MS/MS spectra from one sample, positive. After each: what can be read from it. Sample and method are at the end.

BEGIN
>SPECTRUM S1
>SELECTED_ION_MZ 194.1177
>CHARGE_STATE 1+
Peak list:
58.066 (21.5) "C3H8N+"; 71.952 (22.1); 107.049 (1.7);
111.968 (4.5); 112.978 (7.1); 129.979 (1.8);
130.988 (10.8); 135.044 (64.3) "C8H7O2+ (C3H9N lost)"; 136.047 (2.4);
194.117 (100.0) "C11H16NO2+ (precursor)"
END
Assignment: Ion C11H16NO2+, likely [M]+ of C11H16NO2; structure open. Estimated probability 0.81. Retention time: 3.5 min.
Chance of each structure for C11H16NO2 [M]+: (4-carboxyphenyl)methyl-trimethylazanium, C[N+](C)(C)Cc1ccc(C(=O)O)cc1 48% | (3-carboxyphenyl)methyl-trimethylazanium, C[N+](C)(C)Cc1cccc(C(=O)O)c1 3% | none of these 49%

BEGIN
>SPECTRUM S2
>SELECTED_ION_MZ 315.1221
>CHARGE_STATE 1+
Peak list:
107.049 (11.2) "C7H7O+"; 123.044 (10.6) "C7H7O2+"; 133.065 (100.0) "C9H9O+";
145.065 (4.9) "C10H9O+"; 156.077 (4.8); 158.007 (2.9);
165.054 (7.3) "C9H9O3+"; 279.102 (9.1) "C18H15O3+ (2 H2O lost)"; 297.112 (19.4) "C18H17O4+ (H2O lost)";
315.122 (4.9) "C18H19O5+ (precursor)"
END
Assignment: [M+H]+ of C18H18O5; a weak lead is 6-Hydroxyenterolactone, O=C1OCC(Cc2cccc(O)c2)C1Cc1cc(O)ccc1O or something close to it. Class: Furanoid lignans. Estimated probability 0.52. Retention time: 3.6 min.
Chance of each structure for C18H18O5 [M+H]+: 5-Hydroxyenterolactone, O=C1OCC(Cc2cccc(O)c2)C1Cc1cc(O)cc(O)c1 26% | 4'-Hydroxyenterolactone, O=C1OCC(Cc2ccc(O)c(O)c2)C1Cc1cccc(O)c1 10% | 4-Hydroxyenterolactone, O=C1OCC(Cc2cccc(O)c2)C1Cc1ccc(O)c(O)c1 8% | 6'-Hydroxyenterolactone, O=C1OCC(Cc2cc(O)ccc2O)C1Cc1cccc(O)c1 4% | 6-Hydroxyenterolactone, O=C1OCC(Cc2cccc(O)c2)C1Cc1cc(O)ccc1O 4% | none of these 48%

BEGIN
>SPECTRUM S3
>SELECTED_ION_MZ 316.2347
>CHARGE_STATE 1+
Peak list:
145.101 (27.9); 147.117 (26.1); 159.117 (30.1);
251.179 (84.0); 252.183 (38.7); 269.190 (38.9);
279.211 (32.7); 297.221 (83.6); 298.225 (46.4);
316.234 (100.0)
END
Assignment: Tentative composition C21H31O2+. The selected precursor is its M+1 isotope peak. Estimated probability 0.89. Retention time: 3.6 min.

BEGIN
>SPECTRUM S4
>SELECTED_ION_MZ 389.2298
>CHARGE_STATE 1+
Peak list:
371.219 (30.6) "C21H32NaO4+ (H2O lost)"; 372.222 (4.0); 389.230 (100.0) "C21H34NaO5+ (precursor)"
END
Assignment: Tentatively Arbaprostil, CCCCCC(C)(O)C=CC1C(O)CC(=O)C1CC=CCCCC(=O)O (C21H34O5, [M+Na]+). Class: Fatty Acyls. Estimated probability 0.65. Retention time: 3.4 min.
Chance of each structure for C21H34O5 [M+Na]+: Arbaprostil, CCCCCC(C)(O)C=CC1C(O)CC(=O)C1CC=CCCCC(=O)O 65% | Prostaglandin E2 methyl ester, CCCCCC(O)C=CC1C(O)CC(=O)C1CC=CCCCC(=O)OC 4% | CCCCCC(O)C=CC1C(CCCCCCC(=O)O)=C(C=O)CC1O 3% | none of these 28%

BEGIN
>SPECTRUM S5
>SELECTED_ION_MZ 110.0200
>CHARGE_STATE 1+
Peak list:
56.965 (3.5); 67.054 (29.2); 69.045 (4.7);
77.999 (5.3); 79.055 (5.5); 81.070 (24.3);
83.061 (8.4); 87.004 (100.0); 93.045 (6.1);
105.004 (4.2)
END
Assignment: Likely magnesium adduct ion: MgC2H4N3O+. A better scan would help confirm this. Estimated probability 0.90. Retention time: 3.7 min.

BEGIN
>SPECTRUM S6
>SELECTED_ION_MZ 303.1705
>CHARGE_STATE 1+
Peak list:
120.081 (4.2) "C8H10N+"; 124.076 (27.8) "C7H10NO+"; 180.102 (100.0) "C10H14NO2+";
181.106 (4.7); 257.129 (47.3) "C15H17N2O2+ (C2H6O lost)"; 285.111 (17.3)
END
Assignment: Composition C17H23N2O3+; not identified further. A better scan would help confirm this. Estimated probability 0.94. Retention time: 3.5 min.

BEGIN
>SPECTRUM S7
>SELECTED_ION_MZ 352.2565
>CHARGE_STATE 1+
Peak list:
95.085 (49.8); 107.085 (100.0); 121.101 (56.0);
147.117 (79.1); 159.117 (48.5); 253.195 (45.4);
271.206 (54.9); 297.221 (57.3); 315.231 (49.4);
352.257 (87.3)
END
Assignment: Small ions: 147.117 C11H15+, 121.101 C9H13+, 107.085 C8H11+, 95.085 C7H11+. Retention time: 3.4 min.

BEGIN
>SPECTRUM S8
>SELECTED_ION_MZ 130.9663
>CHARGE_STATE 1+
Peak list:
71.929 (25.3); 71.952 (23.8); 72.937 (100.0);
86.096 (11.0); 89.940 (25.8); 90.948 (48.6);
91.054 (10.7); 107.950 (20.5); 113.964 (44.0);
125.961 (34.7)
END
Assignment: Likely inorganic or metal-containing ion. Estimated probability 0.80. Retention time: 3.6 min.

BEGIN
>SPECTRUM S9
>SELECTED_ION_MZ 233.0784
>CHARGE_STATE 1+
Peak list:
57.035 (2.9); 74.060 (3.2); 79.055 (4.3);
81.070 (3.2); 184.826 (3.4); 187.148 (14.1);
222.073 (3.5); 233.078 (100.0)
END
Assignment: Tentative composition C11H14NaO4+. Retention time: 3.4 min.

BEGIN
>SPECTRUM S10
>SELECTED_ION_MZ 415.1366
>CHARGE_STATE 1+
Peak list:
307.273 (5.8); 309.094 (100.0) "C13H18NaO7+"; 415.137 (31.6) "C20H24NaO8+ (precursor)"
END
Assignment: Composition C20H24NaO8+; not identified further. A better scan would help confirm this. Estimated probability 0.91. Retention time: 3.6 min.

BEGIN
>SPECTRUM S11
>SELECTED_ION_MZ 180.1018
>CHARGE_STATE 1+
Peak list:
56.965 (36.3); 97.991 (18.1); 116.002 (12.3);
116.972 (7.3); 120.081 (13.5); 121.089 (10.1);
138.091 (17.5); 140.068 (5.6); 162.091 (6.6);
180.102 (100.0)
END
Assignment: Composition C10H14NO2+; not identified further. Retention time: 3.3 min.

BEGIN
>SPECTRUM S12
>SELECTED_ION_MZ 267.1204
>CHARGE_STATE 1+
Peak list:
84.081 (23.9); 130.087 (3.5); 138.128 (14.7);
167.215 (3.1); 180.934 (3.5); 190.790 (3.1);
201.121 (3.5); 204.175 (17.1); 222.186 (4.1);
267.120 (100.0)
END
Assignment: Small ions: 130.087 C6H12NO2+, 84.081 C5H10N+. Commonly read as 84.081 (lysine or pipecolate immonium), though other structures fit. Retention time: 3.5 min.

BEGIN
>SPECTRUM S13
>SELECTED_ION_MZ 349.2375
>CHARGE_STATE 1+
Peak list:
107.086 (8.5) "C8H11+"; 145.101 (5.9) "C11H13+"; 147.117 (6.3) "C11H15+";
159.117 (7.1) "C12H15+"; 283.205 (9.7) "C20H27O+ (CH6O3 lost)"; 295.205 (8.1) "C21H27O+ (3 H2O lost)";
301.216 (15.2) "C20H29O2+ (CH4O2 lost)"; 313.216 (8.9) "C21H29O2+ (2 H2O lost)"; 331.226 (5.8) "C21H31O3+ (H2O lost)";
349.237 (100.0) "C21H33O4+ (precursor)"
END
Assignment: Tentatively Alfadolone, CC12CC(=O)C3C(CCC4CC(O)CCC43C)C1CCC2C(=O)CO (C21H32O4, [M+H]+). Class: Steroids and steroid derivatives. Estimated probability 0.61. Retention time: 3.4 min.
Chance of each structure for C21H32O4 [M+H]+: Alfadolone, CC12CC(=O)C3C(CCC4CC(O)CCC43C)C1CCC2C(=O)CO 61% | CC(=O)C1(O)CCC2C3CCC4CC(O)CCC4(C)C3C(=O)CC21C 7% | CC12CCCCC1CCC1C2C2CC3(C(O)O2)C(C(=O)CO)CCC13 5% | CC12CCC(O)CC1CCC1C2C(=O)CC2(C)C1CCC(=O)C2(C)O 4% | none of these 23%

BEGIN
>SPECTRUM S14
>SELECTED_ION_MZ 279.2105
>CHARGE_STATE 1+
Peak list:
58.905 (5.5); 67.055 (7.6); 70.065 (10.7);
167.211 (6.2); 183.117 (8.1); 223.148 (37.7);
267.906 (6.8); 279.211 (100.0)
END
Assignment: Losses from the precursor: C4H8 to 223.148. Small ions: 70.065 C4H8N+, 67.055 C5H7+. Commonly read as 70.065 (proline immonium), though other structures fit. Retention time: 3.7 min.

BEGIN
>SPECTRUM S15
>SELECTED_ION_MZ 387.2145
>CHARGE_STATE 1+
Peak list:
70.065 (1.6); 99.005 (11.2) "C2H4NaO3+"; 114.973 (2.0);
149.133 (3.5) "C11H17+"; 180.173 (1.5); 282.826 (1.6);
292.917 (1.8); 339.193 (2.0) "C20H28NaO3+ (CH4O2 lost)"; 369.204 (16.9) "C21H30NaO4+ (H2O lost)";
387.214 (100.0) "C21H32NaO5+ (precursor)"
END
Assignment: Composition C21H32NaO5+; not identified further. A better scan would help confirm this. Estimated probability 0.91. Retention time: 3.5 min.

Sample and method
Species: Rattus
Instrument: Q Exactive
Study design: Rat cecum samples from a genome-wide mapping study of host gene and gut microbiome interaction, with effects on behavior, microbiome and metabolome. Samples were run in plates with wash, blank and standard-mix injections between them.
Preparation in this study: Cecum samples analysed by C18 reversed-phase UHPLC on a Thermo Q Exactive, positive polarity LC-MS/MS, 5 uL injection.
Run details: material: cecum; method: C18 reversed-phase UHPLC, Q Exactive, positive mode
Project: SEED - Rat Cecum
